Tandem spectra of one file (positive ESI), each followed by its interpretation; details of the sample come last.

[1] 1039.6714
ions = {104.107: (533, "C5H14NO+"), 125.000: 32, 184.073: (1000, "C5H15NO4P+"), 258.110: 31, 502.330: 176, 520.340: 870}
What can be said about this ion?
Ion formula probably C52H101N2O14P2+. Likely class: Glycerophospholipids. Elutes at 412 s.

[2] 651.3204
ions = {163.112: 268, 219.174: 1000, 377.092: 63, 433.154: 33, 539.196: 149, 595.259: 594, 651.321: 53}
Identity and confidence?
Candidate ion formulas, none certain: C30H51O15+, score 0.85. If right, neutral C30H50O15, [M+H]+. Assuming C30H51O15+: fragment formulas: 595.259 C26H43O15+, 539.196 C22H35O15+, 377.092 C11H21O14+, 219.174 C15H23O+, 163.112 C11H15O+. Losses from the precursor: C4H8 to 595.259. Elutes at 434 s.

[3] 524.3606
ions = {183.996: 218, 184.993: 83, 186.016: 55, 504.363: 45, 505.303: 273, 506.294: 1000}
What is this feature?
Ion formula C26H53NO7P+; adduct and structure open. What was isolated is the M+2 isotope of that ion. Elutes at 466 s.

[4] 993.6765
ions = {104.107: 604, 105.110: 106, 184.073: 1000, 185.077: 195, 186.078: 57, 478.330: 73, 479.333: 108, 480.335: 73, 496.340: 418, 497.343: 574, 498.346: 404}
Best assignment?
Ion formula probably C48H101N2O14P2+. What was isolated is the M+2 isotope of that ion. Elutes at 453 s.

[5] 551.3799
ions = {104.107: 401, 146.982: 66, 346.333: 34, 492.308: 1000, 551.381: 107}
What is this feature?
Losses from the precursor: C3H9N to 492.308. Small ions: 104.107 C5H14NO+. Often a marker: 104.107 (choline); isomers are possible. Elutes at 462 s.

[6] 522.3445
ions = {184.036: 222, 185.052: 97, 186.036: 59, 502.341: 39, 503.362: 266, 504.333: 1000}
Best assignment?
Ion formula probably C26H51NO7P+. What was isolated is the M+2 isotope of that ion. Elutes at 410 s.

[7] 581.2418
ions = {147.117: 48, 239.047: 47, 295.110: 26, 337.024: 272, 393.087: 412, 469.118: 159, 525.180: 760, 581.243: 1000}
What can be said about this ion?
Losses from the precursor: C4H8 to 525.180. Small ions: 147.117 C11H15+. Elutes at 477 s.

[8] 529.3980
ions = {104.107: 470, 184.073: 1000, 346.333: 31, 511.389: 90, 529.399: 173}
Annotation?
Candidate ion formulas, none certain: C25H58N2O7P+, score 0.20. Small ions: 104.107 C5H14NO+. Often a marker: 104.107 (choline); isomers are possible. Elutes at 473 s.

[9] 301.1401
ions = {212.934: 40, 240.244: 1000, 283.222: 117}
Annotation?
Ion formula C16H22NaO4+; adduct and structure open. This ion alone may not settle the call. Elutes at 428 s.

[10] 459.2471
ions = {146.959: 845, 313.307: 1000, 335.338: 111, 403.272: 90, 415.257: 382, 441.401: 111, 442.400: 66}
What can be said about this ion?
Ion formula probably C21H41NaO7P+. A better scan would help confirm this. Elutes at 455 s.

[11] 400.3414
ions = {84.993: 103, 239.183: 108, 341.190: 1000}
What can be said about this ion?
Ion formula probably C23H46NO4+. Some main peaks are unassigned, so the spectrum may be mixed. Elutes at 433 s.

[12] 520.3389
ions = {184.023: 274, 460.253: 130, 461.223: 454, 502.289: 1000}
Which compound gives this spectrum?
Ion formula C26H51NO7P+; adduct and structure open. A better scan would help confirm this. Some main peaks are unassigned, so the spectrum may be mixed. Elutes at 432 s.

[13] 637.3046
ions = {337.025: 112, 393.088: (255, "C15H23O8P2+"), 394.091: 47, 469.119: (58, "C21H27O8P2+"), 525.182: (446, "C25H35O8P2+"), 526.185: 147, 581.244: (1000, "C29H43O8P2+ (C4H8 lost)"), 582.247: 407, 583.249: 32, 637.308: (153, "precursor")}
What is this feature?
Ion formula probably C33H51O8P2+. Elutes at 468 s.
Ranked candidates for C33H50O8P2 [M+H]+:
CC(C)(C)c1ccc(OP2(=O)OCC3(CO2)COP(=O)(Oc2ccc(C(C)(C)C)cc2C(C)(C)C)OC3)c(C(C)(C)C)c1: 0.47
other: 0.53

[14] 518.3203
ions = {104.107: (409, "C5H14NO+"), 146.982: (105, "C2H5NaO4P+"), 313.274: (69, "C19H37O3+"), 459.248: (1000, "C21H41NaO7P+ (C3H9N lost)"), 518.322: (51, "precursor")}
Annotation?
Probably LPC 16:0, C24H50NO7P, as [M+Na]+. Elutes at 451 s.

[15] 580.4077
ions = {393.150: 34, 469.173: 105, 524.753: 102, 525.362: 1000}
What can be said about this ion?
Ion formula probably C28H59N3O7P+. A better scan would help confirm this. Elutes at 469 s.

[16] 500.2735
ions = {120.966: 30, 337.274: (76, "C21H37O3+"), 439.222: (131, "C21H37NaO6P+ (C2H7NO lost)"), 457.233: (1000, "C21H39NaO7P+ (C2H5N lost)")}
Annotation?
A weak lead: LPE 18:2, C23H44NO7P, [M+Na]+. Elutes at 423 s.

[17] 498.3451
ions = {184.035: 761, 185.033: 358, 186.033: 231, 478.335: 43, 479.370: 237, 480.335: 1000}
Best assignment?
Ion formula probably C24H51NO7P+. What was isolated is the M+2 isotope of that ion. Elutes at 435 s.

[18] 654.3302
ions = {98.035: 42, 101.073: 37, 103.942: 37, 106.962: 44, 256.287: 41, 393.089: 74, 525.178: (199, "C25H35O8P2+"), 526.170: 55, 562.239: 43, 581.243: (1000, "C29H43O8P2+ (C4H11N lost)"), 582.223: 53, 637.305: (349, "C33H51O8P2+ (NH3 lost)")}
What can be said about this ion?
Ion formula probably C33H54NO8P2+. Elutes at 470 s.
Ranked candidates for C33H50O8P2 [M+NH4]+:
CC(C)(C)c1ccc(OP2(=O)OCC3(CO2)COP(=O)(Oc2ccc(C(C)(C)C)cc2C(C)(C)C)OC3)c(C(C)(C)C)c1: 0.33
other: 0.67

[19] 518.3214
ions = {146.982: (982, "C2H5NaO4P+"), 313.274: (680, "C19H37O3+"), 335.256: 34, 459.249: (1000, "C21H41NaO7P+ (C3H9N lost)"), 518.322: (227, "precursor")}
Identity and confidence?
A weak lead: LPC 16:0, C24H50NO7P, [M+Na]+. Elutes at 431 s.

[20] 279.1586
ions = {149.023: (1000, "C8H5O3+")}
What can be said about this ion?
C16H23O4+; most likely C16H22O4 as [M+H]+. No structure assigned. A better scan would help confirm this. Elutes at 409 s.
Ranked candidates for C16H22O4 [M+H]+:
Dibutyl phthalate, CCCCOC(=O)c1ccccc1C(=O)OCCCC: 0.27
Diisobutyl phthalate, CC(C)COC(=O)c1ccccc1C(=O)OCC(C)C: 0.06
Octyl hydrogen phthalate, CCCCCCCCOC(=O)c1ccccc1C(=O)O: 0.05
other: 0.62

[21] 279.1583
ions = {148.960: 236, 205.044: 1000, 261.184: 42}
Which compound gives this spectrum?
Ion formula probably C16H23O4+. A better scan would help confirm this. Some main peaks are unassigned, so the spectrum may be mixed. Elutes at 456 s.

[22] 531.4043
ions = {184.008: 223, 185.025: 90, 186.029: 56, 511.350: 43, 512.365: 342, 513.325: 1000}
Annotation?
Ion formula probably C33H55O5+. A better scan would help confirm this. Some main peaks are unassigned, so the spectrum may be mixed. Elutes at 463 s.

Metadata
Organism or sample type: Homo sapiens
Instrument: LTQ Velos ETD
Material: blood plasma
Clinical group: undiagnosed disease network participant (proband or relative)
Method: LC-MS/MS lipidomics positive mode
Dataset: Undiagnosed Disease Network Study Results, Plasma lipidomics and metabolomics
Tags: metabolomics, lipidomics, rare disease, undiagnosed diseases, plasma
